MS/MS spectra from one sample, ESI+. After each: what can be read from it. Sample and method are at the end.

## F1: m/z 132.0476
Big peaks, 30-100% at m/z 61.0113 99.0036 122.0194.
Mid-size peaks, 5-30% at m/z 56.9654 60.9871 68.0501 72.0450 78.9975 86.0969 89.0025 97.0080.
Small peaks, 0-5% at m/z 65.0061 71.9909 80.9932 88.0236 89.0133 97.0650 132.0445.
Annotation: Tentative composition C5H10NOS+. RT = 442 s

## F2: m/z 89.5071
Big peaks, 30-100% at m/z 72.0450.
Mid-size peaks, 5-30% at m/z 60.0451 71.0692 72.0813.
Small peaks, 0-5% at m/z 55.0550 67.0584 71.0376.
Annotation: No formula scored well. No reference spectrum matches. RT = 443 s

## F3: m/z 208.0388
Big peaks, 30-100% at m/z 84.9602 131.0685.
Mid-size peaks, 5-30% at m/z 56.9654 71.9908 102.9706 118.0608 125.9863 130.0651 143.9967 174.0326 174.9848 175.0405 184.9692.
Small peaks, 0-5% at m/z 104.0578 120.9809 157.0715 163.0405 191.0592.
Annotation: Reads as inorganic or metal-containing ion. This scan alone may not settle the call. Confidence 0.78. RT = 443 s

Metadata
Species: Arabidopsis thaliana
Acquired on: Q Exactive
Material: leaves
Treatment: wounding
Time: 1 h after wounding
Method: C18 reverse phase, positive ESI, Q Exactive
Setting: ambient light
Extract: methanol-water (1:1)
Genotype: sulfotransferase 2a mutant
Study: Athaliana WT mutant 0-6h positive mode
